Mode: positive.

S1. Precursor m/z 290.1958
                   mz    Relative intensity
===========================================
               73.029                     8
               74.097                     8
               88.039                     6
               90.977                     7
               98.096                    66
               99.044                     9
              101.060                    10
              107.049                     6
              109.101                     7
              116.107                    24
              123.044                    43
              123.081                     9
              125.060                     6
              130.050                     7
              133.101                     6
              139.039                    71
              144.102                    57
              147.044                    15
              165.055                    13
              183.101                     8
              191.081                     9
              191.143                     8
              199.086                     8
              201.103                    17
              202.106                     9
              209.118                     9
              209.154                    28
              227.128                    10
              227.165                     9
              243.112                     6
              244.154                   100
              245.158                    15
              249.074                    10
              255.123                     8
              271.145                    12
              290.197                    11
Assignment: Tentative composition C14H28NO5+. A better scan would help confirm this. Retention time: 1.8 min.
Fragment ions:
  73.029: C3H5O2+
  74.097: C4H12N+
  88.039: C3H6NO2+
  98.096: C6H12N+ loss of C8H16O5
  99.044: C5H7O2+ loss of C9H21NO3
  101.060: C5H9O2+ loss of C9H19NO3
  107.049: C7H7O+ loss of C7H21NO4
  109.101: C8H13+ loss of C6H15NO5
  116.107: C6H14NO+ loss of C8H14O4
  123.044: C7H7O2+ loss of C7H21NO3
  123.081: C8H11O+ loss of C6H17NO4
  125.060: C7H9O2+ loss of C7H19NO3
  130.050: C5H8NO3+ loss of C9H20O2
  133.101: C10H13+ loss of C4H15NO5
  139.039: C7H7O3+ loss of C7H21NO2
  144.102: C7H14NO2+ loss of C7H14O3
  147.044: C9H7O2+ loss of C5H21NO3
  191.143: C13H19O+ loss of CH9NO4
  202.106: C9H16NO4+ loss of C5H12O
  209.118: C12H17O3+ loss of C2H11NO2
  209.154: C13H21O2+ loss of CH7NO3
  227.128: C12H19O4+ loss of C2H9NO
  227.165: C13H23O3+ loss of CH5NO2
  244.154: C12H22NO4+ loss of C2H6O
  290.197: C14H28NO5+ precursor

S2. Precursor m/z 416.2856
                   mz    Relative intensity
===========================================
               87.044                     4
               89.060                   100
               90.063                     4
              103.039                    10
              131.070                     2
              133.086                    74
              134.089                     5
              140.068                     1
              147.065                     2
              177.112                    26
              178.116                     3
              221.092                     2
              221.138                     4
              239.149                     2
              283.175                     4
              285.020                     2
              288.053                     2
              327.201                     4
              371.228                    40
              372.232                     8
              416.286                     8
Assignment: Ion C18H42NO9+, likely [M+NH4]+ of C18H38O9; structure open. Likely class: Organooxygen compounds. Retention time: 1.8 min.
Fragment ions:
  87.044: C4H7O2+
  89.060: C4H9O2+
  103.039: C4H7O3+
  133.086: C6H13O3+
  177.112: C8H17O4+
  221.138: C10H21O5+ loss of C8H21NO4
  283.175: C12H27O7+ loss of C6H15NO2
  371.228: C16H35O9+ loss of C2H7N
  416.286: C18H42NO9+ precursor
Structure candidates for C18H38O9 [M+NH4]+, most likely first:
  3,6,9,12,15,18,21,24-octaoxahexacosan-1-ol, CCOCCOCCOCCOCCOCCOCCOCCOCCO 0.41
  not listed 0.59

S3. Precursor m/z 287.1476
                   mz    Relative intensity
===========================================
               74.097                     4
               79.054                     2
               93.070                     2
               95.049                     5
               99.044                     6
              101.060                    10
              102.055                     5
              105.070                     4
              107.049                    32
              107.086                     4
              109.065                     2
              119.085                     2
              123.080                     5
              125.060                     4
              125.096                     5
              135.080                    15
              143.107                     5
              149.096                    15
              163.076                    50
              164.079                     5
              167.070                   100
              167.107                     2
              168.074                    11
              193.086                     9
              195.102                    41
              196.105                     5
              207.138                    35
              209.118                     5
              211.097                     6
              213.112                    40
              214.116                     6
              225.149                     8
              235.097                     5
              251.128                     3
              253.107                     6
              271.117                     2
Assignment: Ion C14H23O6+, likely [M+H]+ of C14H22O6; structure open. Retention time: 1.8 min.
Fragment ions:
  95.049: C6H7O+ loss of C8H16O5
  99.044: C5H7O2+ loss of C9H16O4
  101.060: C5H9O2+ loss of C9H14O4
  105.070: C8H9+ loss of C6H14O6
  107.049: C7H7O+ loss of C7H16O5
  123.080: C8H11O+ loss of C6H12O5
  125.096: C8H13O+ loss of C6H10O5
  135.080: C9H11O+ loss of C5H12O5
  143.107: C8H15O2+ loss of C6H8O4
  149.096: C10H13O+ loss of C4H10O5
  167.070: C9H11O3+ loss of C5H12O3
  193.086: C11H13O3+ loss of C3H10O3
  195.102: C11H15O3+ loss of C3H8O3
  207.138: C13H19O2+ loss of CH4O4
  209.118: C12H17O3+ loss of C2H6O3
  211.097: C11H15O4+ loss of C3H8O2
  213.112: C11H17O4+ loss of C3H6O2
  225.149: C13H21O3+ loss of CH2O3
  235.097: C13H15O4+ loss of CH8O2
  253.107: C13H17O5+ loss of CH6O
Structure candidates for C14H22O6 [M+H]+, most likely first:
  COc1cc(CCCO)cc(OC)c1OC(CO)CO 0.14
  not listed 0.86

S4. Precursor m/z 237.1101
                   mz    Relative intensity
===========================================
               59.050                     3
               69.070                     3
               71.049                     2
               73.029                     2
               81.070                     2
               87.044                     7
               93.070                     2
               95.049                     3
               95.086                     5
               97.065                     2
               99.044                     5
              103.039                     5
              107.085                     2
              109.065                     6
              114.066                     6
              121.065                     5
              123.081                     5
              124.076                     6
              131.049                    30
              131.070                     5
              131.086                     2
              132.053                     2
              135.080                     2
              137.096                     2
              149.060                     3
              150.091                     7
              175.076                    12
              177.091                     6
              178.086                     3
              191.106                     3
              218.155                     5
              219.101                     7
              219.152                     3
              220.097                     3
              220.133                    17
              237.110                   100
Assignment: Low-mass fragments fit 107.085 C8H11+, 103.039 C4H7O3+, 95.086 C7H11+, 93.070 C7H9+, 87.044 C4H7O2+, 81.070 C6H9+, 73.029 C3H5O2+, 69.070 C5H9+, 59.050 C3H7O+. No formula scored well. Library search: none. Retention time: 1.8 min.

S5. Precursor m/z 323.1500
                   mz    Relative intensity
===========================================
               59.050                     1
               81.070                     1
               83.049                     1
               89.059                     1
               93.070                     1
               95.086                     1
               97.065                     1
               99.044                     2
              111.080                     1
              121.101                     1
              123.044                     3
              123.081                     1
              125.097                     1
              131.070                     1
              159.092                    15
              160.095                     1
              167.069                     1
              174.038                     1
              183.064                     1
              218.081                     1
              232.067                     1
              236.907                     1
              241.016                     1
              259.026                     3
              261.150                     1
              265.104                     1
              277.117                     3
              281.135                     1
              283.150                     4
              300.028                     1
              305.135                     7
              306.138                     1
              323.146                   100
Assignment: Low-mass fragments fit 121.101 C9H13+, 95.086 C7H11+, 89.059 C4H9O2+, 81.070 C6H9+. No formula scored well. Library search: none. Retention time: 1.9 min.

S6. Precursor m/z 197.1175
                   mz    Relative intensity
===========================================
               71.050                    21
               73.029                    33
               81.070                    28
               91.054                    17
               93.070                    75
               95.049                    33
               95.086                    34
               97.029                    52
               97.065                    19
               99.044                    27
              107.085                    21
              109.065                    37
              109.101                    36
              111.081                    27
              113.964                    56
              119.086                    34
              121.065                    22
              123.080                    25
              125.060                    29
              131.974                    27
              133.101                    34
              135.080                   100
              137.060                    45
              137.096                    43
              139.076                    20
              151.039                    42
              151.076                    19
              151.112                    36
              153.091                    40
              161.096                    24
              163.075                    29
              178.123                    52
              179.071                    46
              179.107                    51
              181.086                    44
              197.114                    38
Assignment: Neutral losses: H2O to 179.107, CH2O2 to 151.112, C2H4O2 to 137.096, CH2O2 + H2O to 133.101. Low-mass fragments fit 133.101 C10H13+, 119.086 C9H11+, 109.101 C8H13+, 107.085 C8H11+, 95.086 C7H11+, 93.070 C7H9+, 91.054 C7H7+, 81.070 C6H9+, 73.029 C3H5O2+, 71.050 C4H7O+. Often a marker: 91.054 (benzyl or tropylium); isomers are possible. No formula scored well. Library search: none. Retention time: 1.9 min.

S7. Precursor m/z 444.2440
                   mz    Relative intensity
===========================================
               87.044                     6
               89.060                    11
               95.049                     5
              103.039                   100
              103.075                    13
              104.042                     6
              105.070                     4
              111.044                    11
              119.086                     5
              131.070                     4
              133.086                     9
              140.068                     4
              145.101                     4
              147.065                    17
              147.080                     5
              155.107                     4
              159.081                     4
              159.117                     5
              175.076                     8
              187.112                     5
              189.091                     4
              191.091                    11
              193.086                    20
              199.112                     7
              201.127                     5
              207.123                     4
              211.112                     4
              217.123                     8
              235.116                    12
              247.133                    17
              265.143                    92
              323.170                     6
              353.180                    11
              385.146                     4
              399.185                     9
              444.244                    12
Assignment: Ion C19H34N5O7+, likely [M+H]+ of C19H33N5O7; structure open. A better scan would help confirm this. Retention time: 1.9 min.
Fragment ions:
  87.044: C4H7O2+
  89.060: C4H9O2+
  95.049: C6H7O+
  103.039: C4H7O3+
  103.075: C5H11O2+
  105.070: C8H9+
  111.044: C6H7O2+
  119.086: C9H11+
  131.070: C6H11O3+
  133.086: C6H13O3+
  145.101: C11H13+
  147.065: C6H11O4+
  147.080: C10H11O+
  159.081: C11H11O+
  159.117: C12H15+
  175.076: C11H11O2+
  187.112: C13H15O+
  189.091: C12H13O2+
  193.086: C11H13O3+
  199.112: C14H15O+
  201.127: C14H17O+
  211.112: C15H15O+
  217.123: C14H17O2+
  247.133: C15H19O3+ loss of C4H15N5O4
  323.170: C15H23N4O4+ loss of C4H11NO3
  353.180: C16H25N4O5+ loss of C3H9NO2
  399.185: C17H27N4O7+ loss of C2H7N
  444.244: C19H34N5O7+ precursor

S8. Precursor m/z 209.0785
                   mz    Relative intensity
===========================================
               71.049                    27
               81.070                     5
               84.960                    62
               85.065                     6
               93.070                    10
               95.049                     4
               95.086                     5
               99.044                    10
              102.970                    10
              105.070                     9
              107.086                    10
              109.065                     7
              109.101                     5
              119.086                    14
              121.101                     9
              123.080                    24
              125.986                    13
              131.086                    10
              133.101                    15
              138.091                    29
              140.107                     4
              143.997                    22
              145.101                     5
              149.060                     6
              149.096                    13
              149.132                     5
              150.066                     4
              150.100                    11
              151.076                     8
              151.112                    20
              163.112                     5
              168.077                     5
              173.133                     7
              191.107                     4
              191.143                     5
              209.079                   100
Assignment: The ion is C9H14NaO4+. This ion alone may not settle the call. Much of the strong signal is not assigned to this ion. Retention time: 1.9 min.

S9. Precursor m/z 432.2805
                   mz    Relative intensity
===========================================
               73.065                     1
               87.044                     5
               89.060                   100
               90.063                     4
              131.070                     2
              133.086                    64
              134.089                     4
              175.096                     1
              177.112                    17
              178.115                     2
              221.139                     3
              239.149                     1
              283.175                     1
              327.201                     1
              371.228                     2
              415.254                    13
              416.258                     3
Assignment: Likely Nonaethylene glycol, OCCOCCOCCOCCOCCOCCOCCOCCOCCO (C18H38O10, [M+NH4]+). Retention time: 1.9 min.
Fragment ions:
  87.044: C4H7O2+
  89.060: C4H9O2+ from *CCOCCO
  133.086: C6H13O3+ from *CCOCCOCCO
  177.112: C8H17O4+ from *CCOCCOCCOCCO
  415.254: C18H39O10+ loss of NH3
Structure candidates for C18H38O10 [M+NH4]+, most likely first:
  Nonaethylene glycol, OCCOCCOCCOCCOCCOCCOCCOCCOCCO 0.88
  not listed 0.12

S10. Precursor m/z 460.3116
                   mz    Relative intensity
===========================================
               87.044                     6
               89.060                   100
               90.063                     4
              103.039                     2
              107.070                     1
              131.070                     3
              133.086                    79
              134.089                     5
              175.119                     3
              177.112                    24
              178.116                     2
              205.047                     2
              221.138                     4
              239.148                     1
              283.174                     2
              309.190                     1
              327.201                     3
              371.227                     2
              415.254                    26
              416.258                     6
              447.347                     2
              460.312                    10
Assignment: Tentatively PEG-10EO, CCOCCOCCOCCOCCOCCOCCOCCOCCOCCO (C20H42O10, [M+NH4]+). Retention time: 1.9 min.
Fragment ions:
  87.044: C4H7O2+
  89.060: C4H9O2+
  133.086: C6H13O3+
  177.112: C8H17O4+
  221.138: C10H21O5+
  415.254: C18H39O10+ loss of C2H7N
  460.312: C20H46NO10+ precursor
Structure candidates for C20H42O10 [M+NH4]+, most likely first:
  PEG-10EO, CCOCCOCCOCCOCCOCCOCCOCCOCCOCCO 0.55
  not listed 0.45

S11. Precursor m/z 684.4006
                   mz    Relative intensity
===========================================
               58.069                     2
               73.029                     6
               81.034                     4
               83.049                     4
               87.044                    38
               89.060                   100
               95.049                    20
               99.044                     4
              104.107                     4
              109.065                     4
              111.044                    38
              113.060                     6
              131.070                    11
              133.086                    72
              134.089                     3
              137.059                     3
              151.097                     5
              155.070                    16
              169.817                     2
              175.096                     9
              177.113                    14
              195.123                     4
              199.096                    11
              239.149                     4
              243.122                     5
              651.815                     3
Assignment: Low-mass fragments fit 89.060 C4H9O2+, 87.044 C4H7O2+, 73.029 C3H5O2+. Often a marker: 89.060 (polyethylene glycol unit); isomers are possible. No formula scored well. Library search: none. Retention time: 1.9 min.

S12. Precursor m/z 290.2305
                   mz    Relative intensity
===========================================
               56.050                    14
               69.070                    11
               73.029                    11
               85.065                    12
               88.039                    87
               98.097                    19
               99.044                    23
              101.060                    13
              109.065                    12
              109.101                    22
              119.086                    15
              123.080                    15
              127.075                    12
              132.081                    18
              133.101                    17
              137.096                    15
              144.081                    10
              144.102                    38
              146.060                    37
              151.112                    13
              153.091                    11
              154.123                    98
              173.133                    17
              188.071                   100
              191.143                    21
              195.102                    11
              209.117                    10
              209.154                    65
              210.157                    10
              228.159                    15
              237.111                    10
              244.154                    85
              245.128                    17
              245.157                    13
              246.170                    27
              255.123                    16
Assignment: Tentative composition C15H32NO4+. Retention time: 1.9 min.
Fragment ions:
  69.070: C5H9+
  73.029: C3H5O2+
  85.065: C5H9O+
  99.044: C5H7O2+ loss of C10H25NO2
  101.060: C5H9O2+ loss of C10H23NO2
  109.065: C7H9O+ loss of C8H23NO3
  109.101: C8H13+ loss of C7H19NO4
  119.086: C9H11+ loss of C6H21NO4
  123.080: C8H11O+ loss of C7H21NO3
  127.075: C7H11O2+ loss of C8H21NO2
  133.101: C10H13+ loss of C5H19NO4
  137.096: C9H13O+ loss of C6H19NO3
  151.112: C10H15O+ loss of C5H17NO3
  153.091: C9H13O2+ loss of C6H19NO2
  154.123: C9H16NO+ loss of C6H16O3
  173.133: C13H17+ loss of C2H15NO4
  191.143: C13H19O+ loss of C2H13NO3
  209.154: C13H21O2+ loss of C2H11NO2
  228.159: C12H22NO3+ loss of C3H10O
  246.170: C12H24NO4+ loss of C3H8

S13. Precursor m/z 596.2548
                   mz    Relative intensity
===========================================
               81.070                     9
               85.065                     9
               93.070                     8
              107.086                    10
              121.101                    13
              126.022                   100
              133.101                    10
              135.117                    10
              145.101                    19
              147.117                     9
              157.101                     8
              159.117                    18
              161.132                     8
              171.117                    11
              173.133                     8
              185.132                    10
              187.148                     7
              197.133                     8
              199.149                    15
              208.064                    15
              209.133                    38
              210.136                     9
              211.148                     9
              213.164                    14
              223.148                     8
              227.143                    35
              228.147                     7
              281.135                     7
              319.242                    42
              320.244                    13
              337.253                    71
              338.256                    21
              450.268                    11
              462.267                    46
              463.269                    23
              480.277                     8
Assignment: Tentatively 3-Sulfocholyltaurine, CC(CCC(=O)NCCS(=O)(=O)O)C1CCC2C3C(O)CC4CC(OS(=O)(=O)O)CCC4(C)C3CC(O)C12C or a related isomer (C26H45NO10S2, [M+H]+). Retention time: 1.9 min.
Fragment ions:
  81.070: C6H9+
  85.065: C5H9O+
  93.070: C7H9+
  107.086: C8H11+
  121.101: C9H13+
  126.022: C2H8NO3S+
  133.101: C10H13+
  135.117: C10H15+
  145.101: C11H13+
  147.117: C11H15+
  157.101: C12H13+
  159.117: C12H15+
  161.132: C12H17+
  171.117: C13H15+
  173.133: C13H17+
  185.132: C14H17+
  187.148: C14H19+
  197.133: C15H17+
  199.149: C15H19+
  208.064: C7H14NO4S+
  209.133: C16H17+
  211.148: C16H19+
  213.164: C16H21+
  223.148: C17H19+
  227.143: C16H19O+
  281.135: C19H21S+
  319.242: C24H31+
  337.253: C24H33O+
  462.267: C22H40NO9+ loss of C4H6OS2
  480.277: C22H42NO10+ loss of C4H4S2
Structure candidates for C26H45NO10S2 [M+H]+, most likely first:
  3-Sulfocholyltaurine, CC(CCC(=O)NCCS(=O)(=O)O)C1CCC2C3C(O)CC4CC(OS(=O)(=O)O)CCC4(C)C3CC(O)C12C 0.40
  CC(CCC(=O)NCCS(=O)(=O)O)C1CCC2C3C(OS(=O)(=O)O)CC4CC(O)CCC4(C)C3CC(O)C12C 0.13
  CC(CCC(=O)NCCS(=O)(=O)O)C1CCC2C3C(OS(=O)(=O)O)C(O)C4CC(O)CCC4(C)C3CCC12C 0.06
  not listed 0.41

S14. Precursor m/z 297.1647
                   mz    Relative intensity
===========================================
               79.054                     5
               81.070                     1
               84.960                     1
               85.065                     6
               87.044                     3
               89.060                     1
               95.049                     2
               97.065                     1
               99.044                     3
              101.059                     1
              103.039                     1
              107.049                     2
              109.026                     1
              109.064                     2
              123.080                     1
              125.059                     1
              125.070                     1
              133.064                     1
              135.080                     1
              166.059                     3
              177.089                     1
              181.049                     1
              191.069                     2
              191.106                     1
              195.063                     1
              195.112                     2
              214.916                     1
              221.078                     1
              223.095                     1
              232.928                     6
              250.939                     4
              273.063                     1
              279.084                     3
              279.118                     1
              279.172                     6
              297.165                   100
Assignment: Tentative composition C14H26NaO5+. A better scan would help confirm this. Retention time: 1.9 min.
Fragment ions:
  79.054: C6H7+
  81.070: C6H9+
  85.065: C5H9O+
  87.044: C4H7O2+
  89.060: C4H9O2+
  95.049: C6H7O+
  97.065: C6H9O+
  99.044: C5H7O2+ loss of C9H19NaO3
  101.059: C5H9O2+ loss of C9H17NaO3
  103.039: C4H7O3+ loss of C10H19NaO2
  107.049: C7H7O+ loss of C7H19NaO4
  109.026: C4H6NaO2+ loss of C10H20O3
  109.064: C7H9O+ loss of C7H17NaO4
  123.080: C8H11O+ loss of C6H15NaO4
  125.059: C7H9O2+ loss of C7H17NaO3
  133.064: C9H9O+ loss of C5H17NaO4
  135.080: C9H11O+ loss of C5H15NaO4
  177.089: C9H14NaO2+ loss of C5H12O3
  191.106: C12H15O2+ loss of C2H11NaO3
  195.063: C8H12NaO4+ loss of C6H14O
  223.095: C10H16NaO4+ loss of C4H10O
  297.165: C14H26NaO5+ precursor

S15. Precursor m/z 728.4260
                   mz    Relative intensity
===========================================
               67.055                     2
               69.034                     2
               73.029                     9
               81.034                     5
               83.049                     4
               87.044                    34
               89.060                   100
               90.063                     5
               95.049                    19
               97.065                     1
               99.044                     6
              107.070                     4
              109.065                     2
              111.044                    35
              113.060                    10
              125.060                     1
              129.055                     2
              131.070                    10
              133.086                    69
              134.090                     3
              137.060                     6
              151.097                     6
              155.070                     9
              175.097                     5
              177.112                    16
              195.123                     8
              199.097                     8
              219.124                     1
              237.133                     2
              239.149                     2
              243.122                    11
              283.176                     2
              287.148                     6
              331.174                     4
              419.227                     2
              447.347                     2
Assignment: Low-mass fragments fit 89.060 C4H9O2+, 87.044 C4H7O2+, 73.029 C3H5O2+. Often a marker: 89.060 (polyethylene glycol unit); isomers are possible. No formula scored well. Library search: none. Retention time: 1.9 min.

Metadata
Source: Homo sapiens
Mass spectrometer: Q Exactive
Method: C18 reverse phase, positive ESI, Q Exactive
Time: day 5
Extract: ethanol-water (9:1)
Material: feces
